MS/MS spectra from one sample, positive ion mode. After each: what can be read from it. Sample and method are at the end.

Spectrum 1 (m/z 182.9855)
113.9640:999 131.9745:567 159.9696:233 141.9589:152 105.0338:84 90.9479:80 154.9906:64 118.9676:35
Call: Reads as inorganic or metal-containing ion. (p = 0.80). tR 587 s.

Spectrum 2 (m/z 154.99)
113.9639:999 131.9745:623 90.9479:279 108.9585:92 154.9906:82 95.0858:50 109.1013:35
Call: Probably not a sample metabolite as such: iron adduct ion, FeC4H7N2O+. (p = 0.92). tR 604 s.

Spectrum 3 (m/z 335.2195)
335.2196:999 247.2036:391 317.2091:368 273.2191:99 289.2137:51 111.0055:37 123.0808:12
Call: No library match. No formula scored well. tR 580 s.

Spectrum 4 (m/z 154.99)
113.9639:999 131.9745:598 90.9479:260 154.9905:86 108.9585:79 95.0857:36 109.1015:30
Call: Probably not a sample metabolite as such: iron adduct ion, FeC4H7N2O+. (p = 0.92). tR 598 s.

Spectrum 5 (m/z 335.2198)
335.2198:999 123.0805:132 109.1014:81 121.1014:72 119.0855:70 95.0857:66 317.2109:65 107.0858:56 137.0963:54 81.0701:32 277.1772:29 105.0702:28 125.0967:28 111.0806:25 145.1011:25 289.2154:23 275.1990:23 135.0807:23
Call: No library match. No formula scored well. Low-mass fragments fit 145.1011 C11H13+, 137.0963 C9H13O+, 135.0807 C9H11O+, 125.0967 C8H13O+, 123.0805 C8H11O+, 121.1014 C9H13+, 119.0855 C9H11+, 111.0806 C7H11O+, 109.1014 C8H13+, 107.0858 C8H11+, 105.0702 C8H9+, 95.0857 C7H11+, 81.0701 C6H9+. tR 605 s.

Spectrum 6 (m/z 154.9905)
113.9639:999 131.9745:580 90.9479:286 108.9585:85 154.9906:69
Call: Probably not a sample metabolite as such: iron adduct ion, FeC4H7N2O+. (p = 0.92). tR 592 s.

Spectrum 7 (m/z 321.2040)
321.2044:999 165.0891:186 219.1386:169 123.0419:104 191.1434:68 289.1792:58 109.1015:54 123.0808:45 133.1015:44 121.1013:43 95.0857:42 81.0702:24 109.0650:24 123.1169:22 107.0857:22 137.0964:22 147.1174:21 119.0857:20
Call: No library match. No formula scored well. Low-mass fragments fit 137.0964 C9H13O+, 123.1169 C9H15+, 123.0808 C8H11O+, 121.1013 C9H13+, 119.0857 C9H11+, 109.1015 C8H13+, 109.0650 C7H9O+, 107.0857 C8H11+, 95.0857 C7H11+, 81.0702 C6H9+. tR 604 s.

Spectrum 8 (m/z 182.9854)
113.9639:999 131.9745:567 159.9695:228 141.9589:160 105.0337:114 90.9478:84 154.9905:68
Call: Reads as inorganic or metal-containing ion. (p = 0.80). tR 581 s.

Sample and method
MS platform: Q-Exactive
Study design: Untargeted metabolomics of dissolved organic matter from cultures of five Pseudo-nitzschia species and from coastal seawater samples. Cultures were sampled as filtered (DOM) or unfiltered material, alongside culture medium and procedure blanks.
Sample metadata: extract: unfiltered; run type: medium control; material: culture dissolved organic matter
Study: Pseudonitzschia Metabolomes
Tags: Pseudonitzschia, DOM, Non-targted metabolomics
